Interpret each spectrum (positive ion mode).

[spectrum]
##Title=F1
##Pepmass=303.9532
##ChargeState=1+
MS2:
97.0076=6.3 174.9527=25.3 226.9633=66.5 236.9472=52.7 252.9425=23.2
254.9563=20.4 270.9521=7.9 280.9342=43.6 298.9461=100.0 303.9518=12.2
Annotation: Likely inorganic or metal-containing ion. Estimated probability 0.65. Retention 32 s.

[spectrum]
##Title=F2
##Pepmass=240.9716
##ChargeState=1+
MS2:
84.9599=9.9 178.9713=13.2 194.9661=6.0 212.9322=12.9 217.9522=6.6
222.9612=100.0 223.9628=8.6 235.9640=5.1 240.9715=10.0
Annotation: Likely inorganic or metal-containing ion. Estimated probability 0.80. Retention 33 s.

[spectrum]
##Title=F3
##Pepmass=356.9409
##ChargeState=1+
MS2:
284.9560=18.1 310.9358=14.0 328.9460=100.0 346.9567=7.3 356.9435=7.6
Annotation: Likely inorganic or metal-containing ion. Estimated probability 0.80. Retention 34 s.

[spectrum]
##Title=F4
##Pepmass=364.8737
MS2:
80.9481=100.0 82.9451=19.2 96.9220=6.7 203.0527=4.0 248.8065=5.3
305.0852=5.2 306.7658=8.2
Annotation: Likely inorganic or metal-containing ion. Estimated probability 0.65. Retention 38 s.

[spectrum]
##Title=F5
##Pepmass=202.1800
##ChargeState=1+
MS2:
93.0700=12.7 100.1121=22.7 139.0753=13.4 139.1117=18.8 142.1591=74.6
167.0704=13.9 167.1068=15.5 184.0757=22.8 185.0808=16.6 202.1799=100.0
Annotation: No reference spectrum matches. Formula: undetermined. Neutral losses: C2H4O2 to 142.1591. Small ions: 142.1591 C9H20N+, 100.1121 C6H14N+. Retention 221 s.

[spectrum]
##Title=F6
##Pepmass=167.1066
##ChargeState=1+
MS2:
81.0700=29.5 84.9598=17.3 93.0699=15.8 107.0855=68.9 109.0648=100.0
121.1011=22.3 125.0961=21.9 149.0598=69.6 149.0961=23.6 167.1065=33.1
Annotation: Ion C10H15O2+, likely [M+H]+ of C10H14O2; structure open. Estimated probability 0.83. Retention 236 s.
Assigned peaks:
m/z 81.0700 C6H9+ loss of C4H6O2
m/z 93.0699 C7H9+ loss of C3H6O2
m/z 107.0855 C8H11+ loss of C2H4O2
m/z 109.0648 C7H9O+ loss of C3H6O
m/z 125.0961 C8H13O+ loss of C2H2O
m/z 149.0961 C10H13O+ loss of H2O
m/z 167.1065 C10H15O2+ precursor

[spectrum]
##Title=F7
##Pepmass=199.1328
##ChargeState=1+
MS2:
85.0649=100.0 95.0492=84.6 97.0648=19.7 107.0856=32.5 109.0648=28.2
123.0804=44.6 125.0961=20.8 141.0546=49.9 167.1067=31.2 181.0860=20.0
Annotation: Ion C11H19O3+, likely [M+H]+ of C11H18O3; structure open. Estimated probability 0.84. Retention 254 s.
Assigned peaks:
m/z 85.0649 C5H9O+
m/z 95.0492 C6H7O+
m/z 97.0648 C6H9O+
m/z 107.0856 C8H11+ loss of C3H8O3
m/z 109.0648 C7H9O+ loss of C4H10O2
m/z 123.0804 C8H11O+ loss of C3H8O2
m/z 125.0961 C8H13O+ loss of C3H6O2
m/z 141.0546 C7H9O3+ loss of C4H10
m/z 167.1067 C10H15O2+ loss of CH4O

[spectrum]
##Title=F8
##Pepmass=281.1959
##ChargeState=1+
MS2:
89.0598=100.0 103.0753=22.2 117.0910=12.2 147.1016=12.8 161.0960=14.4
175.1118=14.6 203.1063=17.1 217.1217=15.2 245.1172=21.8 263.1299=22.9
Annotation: Tentative composition C13H29O6+. Estimated probability 0.59. Retention 260 s.
Assigned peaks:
m/z 89.0598 C4H9O2+
m/z 103.0753 C5H11O2+
m/z 117.0910 C6H13O2+
m/z 147.1016 C7H15O3+

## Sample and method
Source given for the study: environmental samples
Acquired on: Q Exactive
Study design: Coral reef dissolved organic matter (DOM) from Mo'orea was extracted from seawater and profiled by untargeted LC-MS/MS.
Method: Q Exactive LC-MS/MS, PPL extract
Material: seawater DOM (PPL extract)
Setting: coral reef, Mo'orea
Title: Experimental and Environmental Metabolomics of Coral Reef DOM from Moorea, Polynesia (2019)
